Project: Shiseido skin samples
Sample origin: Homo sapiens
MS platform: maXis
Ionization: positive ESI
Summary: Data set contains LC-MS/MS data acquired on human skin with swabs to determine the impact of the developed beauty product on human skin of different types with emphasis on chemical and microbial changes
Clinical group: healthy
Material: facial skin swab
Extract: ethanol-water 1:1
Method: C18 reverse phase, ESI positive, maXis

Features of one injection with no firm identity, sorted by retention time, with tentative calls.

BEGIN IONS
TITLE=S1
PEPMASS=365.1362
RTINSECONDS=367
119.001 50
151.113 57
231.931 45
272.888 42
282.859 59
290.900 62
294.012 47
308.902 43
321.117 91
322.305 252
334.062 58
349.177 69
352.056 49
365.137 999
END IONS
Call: Composition C20H22NaO5+; not identified further. This ion alone may not settle the call.

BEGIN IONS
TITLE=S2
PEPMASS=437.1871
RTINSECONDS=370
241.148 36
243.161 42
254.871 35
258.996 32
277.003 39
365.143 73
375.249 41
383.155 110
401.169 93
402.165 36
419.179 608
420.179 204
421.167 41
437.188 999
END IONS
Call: Mass differences fit H2O to 419.179, 2 H2O to 401.169, 3 H2O to 383.155. Formula: undetermined. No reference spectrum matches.

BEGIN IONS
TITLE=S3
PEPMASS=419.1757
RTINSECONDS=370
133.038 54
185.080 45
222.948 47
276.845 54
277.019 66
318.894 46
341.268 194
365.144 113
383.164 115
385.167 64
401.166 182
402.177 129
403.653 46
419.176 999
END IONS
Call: Mass differences fit H2O to 401.166, 3 H2O to 365.144. Formula: undetermined. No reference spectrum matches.

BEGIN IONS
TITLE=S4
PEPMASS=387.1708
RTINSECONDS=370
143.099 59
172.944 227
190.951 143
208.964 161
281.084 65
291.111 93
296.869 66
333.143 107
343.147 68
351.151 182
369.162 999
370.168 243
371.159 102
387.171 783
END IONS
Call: Mass differences fit H2O to 369.162, 2 H2O to 351.151. Candidate ion formulas, none certain: C17H28N2O6P+ (score 0.11, explains 67%). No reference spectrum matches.

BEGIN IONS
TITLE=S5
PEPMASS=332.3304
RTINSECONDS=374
91.054 97 C7H7+
240.270 134 C16H34N+ (C7H8 lost)
241.271 42
292.900 11
321.684 6
325.046 6
332.331 999 C23H42N+ (precursor)
END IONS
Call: Benzyl-dimethyl-tetradecylammonium, CCCCCCCCCCCCCC[N+](C)(C)Cc1ccccc1 or a close isomer (C23H42N, [M]+). Class: Benzene and substituted derivatives. This scan alone may not settle the call. Confidence 0.93.
Chance of each structure: Benzyl-dimethyl-tetradecylammonium, CCCCCCCCCCCCCC[N+](C)(C)Cc1ccccc1 as [M]+ (39%) | Piptamine(antibiotic), CCCCCCCCCCCCCCCN(C)Cc1ccccc1 as [M+H]+ (4%) | N-benzylhexadecan-1-amine, CCCCCCCCCCCCCCCCNCc1ccccc1 as [M+H]+ (3%) | not listed (54%)

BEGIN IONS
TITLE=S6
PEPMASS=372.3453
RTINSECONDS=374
130.053 37
148.058 110
239.946 30
283.263 999 C18H35O2+ (C4H11NO lost)
284.264 143
292.861 24
321.072 27
330.219 45
354.901 21
369.149 23
372.346 736 C22H46NO3+ (precursor)
END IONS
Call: Tentative composition C22H46NO3+. This scan alone may not settle the call. Confidence 0.78.

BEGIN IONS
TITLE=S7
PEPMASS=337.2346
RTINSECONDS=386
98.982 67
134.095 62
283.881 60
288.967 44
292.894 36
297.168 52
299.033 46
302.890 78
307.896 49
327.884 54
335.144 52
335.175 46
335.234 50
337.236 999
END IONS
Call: Tentative composition C20H33O4+. This scan alone may not settle the call.

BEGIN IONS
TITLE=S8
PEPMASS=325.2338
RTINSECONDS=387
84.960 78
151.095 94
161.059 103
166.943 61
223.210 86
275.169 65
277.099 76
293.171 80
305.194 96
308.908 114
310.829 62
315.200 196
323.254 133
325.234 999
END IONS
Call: Composition C17H34NaO4+; not identified further. This ion alone may not settle the call.

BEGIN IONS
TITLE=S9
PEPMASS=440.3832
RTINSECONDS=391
133.085 106
139.120 146
140.106 358 C8H14NO+
157.139 126
185.129 108 C9H17N2O2+
186.115 155
266.211 117 C16H28NO2+ (C9H22N2O lost)
267.092 95
283.158 106
339.300 233 C20H39N2O2+ (C5H11NO lost)
367.295 999 C21H39N2O3+ (C4H11N lost)
368.298 187
401.176 117
440.388 427 C25H50N3O3+ (precursor)
END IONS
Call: Tentative composition C25H50N3O3+. Confidence 0.58.
Chance of each structure for C25H49N3O3 [M+H]+: CCCCCCCCCCCC(=O)NC(CCC(=O)NCCCC)C(=O)NCCCC (48%) | not listed (52%)

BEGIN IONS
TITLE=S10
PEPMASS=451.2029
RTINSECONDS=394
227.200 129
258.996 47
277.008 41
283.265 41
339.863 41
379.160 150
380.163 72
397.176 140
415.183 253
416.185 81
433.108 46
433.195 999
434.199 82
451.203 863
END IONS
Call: Mass differences fit H2O to 433.195, 2 H2O to 415.183. Candidate ion formulas, none certain: C17H31N4O10+ (score 0.18, explains 77%). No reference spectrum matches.

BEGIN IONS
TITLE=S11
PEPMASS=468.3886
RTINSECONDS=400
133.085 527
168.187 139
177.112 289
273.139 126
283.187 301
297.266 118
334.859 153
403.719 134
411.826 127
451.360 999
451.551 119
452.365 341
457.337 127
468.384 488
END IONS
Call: Composition C24H54NO7+; not identified further. This scan alone may not settle the call.

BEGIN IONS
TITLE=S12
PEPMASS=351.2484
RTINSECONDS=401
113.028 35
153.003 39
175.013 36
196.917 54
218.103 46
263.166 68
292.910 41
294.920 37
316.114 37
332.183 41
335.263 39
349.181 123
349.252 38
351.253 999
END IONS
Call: Composition C19H36NaO4+; not identified further. This ion alone may not settle the call.

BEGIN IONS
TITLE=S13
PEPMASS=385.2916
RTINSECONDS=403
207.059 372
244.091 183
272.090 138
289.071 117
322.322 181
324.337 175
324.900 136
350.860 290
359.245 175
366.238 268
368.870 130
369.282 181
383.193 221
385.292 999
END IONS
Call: Composition C20H42NaO5+; not identified further. This ion alone may not settle the call. Much of the strong signal is not assigned to this ion.

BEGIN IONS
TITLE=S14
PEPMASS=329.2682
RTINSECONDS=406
107.088 202
109.097 154
121.100 396 C9H13+
135.113 325
177.164 215 C13H21+ (C6H16O4 lost)
219.210 961 C16H27+ (C3H10O4 lost)
237.220 999 C16H29O+ (C3H8O3 lost)
255.228 480
256.888 164
297.900 160
311.258 901 C19H35O3+ (H2O lost)
312.261 193
327.381 210
329.269 672 C19H37O4+ (precursor)
END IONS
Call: A weak lead: MG 16:1, C19H36O4, [M+H]+. Confidence 0.58.

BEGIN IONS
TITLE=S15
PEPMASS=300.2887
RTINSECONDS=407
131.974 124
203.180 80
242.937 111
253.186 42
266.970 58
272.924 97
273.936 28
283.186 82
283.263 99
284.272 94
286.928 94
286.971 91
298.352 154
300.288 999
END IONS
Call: Tentative composition C18H38NO2+. This scan alone may not settle the call.

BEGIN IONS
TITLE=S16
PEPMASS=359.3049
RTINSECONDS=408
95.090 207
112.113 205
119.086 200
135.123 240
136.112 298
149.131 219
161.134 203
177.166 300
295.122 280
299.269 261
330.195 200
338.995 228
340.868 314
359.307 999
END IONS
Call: Composition C23H39N2O+; not identified further. This scan alone may not settle the call. Much of the strong signal is not assigned to this ion.

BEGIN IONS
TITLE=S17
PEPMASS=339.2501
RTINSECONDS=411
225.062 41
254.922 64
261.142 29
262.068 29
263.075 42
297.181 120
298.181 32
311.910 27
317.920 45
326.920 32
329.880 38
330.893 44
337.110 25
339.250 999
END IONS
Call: Tentative composition C18H36NaO4+.

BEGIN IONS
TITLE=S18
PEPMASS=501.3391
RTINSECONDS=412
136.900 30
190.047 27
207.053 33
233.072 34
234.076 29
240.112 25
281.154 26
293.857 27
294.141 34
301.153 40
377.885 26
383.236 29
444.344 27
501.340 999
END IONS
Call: Composition C25H50NaO8+; not identified further. This ion alone may not settle the call.

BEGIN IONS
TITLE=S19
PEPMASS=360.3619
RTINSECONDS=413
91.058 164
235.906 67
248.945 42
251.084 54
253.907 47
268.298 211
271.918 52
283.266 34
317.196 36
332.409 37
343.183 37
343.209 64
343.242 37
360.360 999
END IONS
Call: Likely Cetalkonium, CCCCCCCCCCCCCCCC[N+](C)(C)Cc1ccccc1 or a close isomer (C25H46N, [M]+).

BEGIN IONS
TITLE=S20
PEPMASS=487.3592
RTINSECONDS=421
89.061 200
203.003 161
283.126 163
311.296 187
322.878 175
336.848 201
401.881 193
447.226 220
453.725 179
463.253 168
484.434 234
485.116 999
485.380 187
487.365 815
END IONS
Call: Tentative composition C25H52NaO7+. This ion alone may not settle the call. Much of the strong signal is not assigned to this ion.

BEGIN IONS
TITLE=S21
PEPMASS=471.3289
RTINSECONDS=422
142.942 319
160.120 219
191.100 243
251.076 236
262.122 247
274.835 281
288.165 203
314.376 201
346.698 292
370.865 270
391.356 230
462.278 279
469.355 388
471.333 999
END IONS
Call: Composition C24H48NaO7+; not identified further. This ion alone may not settle the call. Much of the strong signal is not assigned to this ion.

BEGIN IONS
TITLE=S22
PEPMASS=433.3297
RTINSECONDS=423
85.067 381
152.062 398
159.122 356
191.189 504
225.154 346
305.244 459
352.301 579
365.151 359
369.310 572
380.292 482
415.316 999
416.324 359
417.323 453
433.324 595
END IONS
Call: Mass differences fit H2O to 415.316. Formula: undetermined. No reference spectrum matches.

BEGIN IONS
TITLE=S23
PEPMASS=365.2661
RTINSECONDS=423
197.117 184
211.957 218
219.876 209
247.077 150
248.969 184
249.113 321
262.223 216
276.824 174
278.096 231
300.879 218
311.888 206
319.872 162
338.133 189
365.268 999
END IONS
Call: Tentative composition C20H38NaO4+. This ion alone may not settle the call. Much of the strong signal is not assigned to this ion.

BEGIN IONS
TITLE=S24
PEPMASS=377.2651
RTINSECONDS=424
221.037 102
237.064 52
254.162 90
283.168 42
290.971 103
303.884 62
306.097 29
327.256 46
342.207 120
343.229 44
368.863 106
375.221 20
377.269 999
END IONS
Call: Composition C21H38NaO4+; not identified further. This ion alone may not settle the call.

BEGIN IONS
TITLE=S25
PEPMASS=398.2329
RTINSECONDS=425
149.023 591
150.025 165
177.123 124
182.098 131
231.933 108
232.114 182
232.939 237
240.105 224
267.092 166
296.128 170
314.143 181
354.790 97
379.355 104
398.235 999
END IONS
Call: [M+H]+ of C24H31NO4; best candidate, uncertain: Diethylamino hydroxybenzoyl hexyl benzoate, CCCCCCOC(=O)c1ccccc1C(=O)c1ccc(N(CC)CC)cc1O.

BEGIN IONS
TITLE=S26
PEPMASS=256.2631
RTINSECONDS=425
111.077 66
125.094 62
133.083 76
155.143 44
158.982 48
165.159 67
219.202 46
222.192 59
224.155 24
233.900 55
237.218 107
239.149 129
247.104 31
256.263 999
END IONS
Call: Tentative composition C16H34NO+. This scan alone may not settle the call.

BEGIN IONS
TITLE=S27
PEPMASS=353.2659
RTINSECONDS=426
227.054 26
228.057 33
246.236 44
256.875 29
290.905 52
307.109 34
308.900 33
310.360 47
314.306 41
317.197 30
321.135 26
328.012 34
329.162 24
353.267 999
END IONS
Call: Composition C19H38NaO4+; not identified further. This ion alone may not settle the call.

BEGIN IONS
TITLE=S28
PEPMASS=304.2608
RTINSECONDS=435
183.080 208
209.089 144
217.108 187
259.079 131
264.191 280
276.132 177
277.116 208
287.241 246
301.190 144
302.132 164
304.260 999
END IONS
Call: Tentative composition C18H35NNaO+. This ion alone may not settle the call.

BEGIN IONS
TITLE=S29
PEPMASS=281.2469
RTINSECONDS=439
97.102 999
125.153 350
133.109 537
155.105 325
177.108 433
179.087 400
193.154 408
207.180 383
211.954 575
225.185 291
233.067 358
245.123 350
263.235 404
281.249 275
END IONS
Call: Tentative composition C18H33O2+. Much of the strong signal is not assigned to this ion.
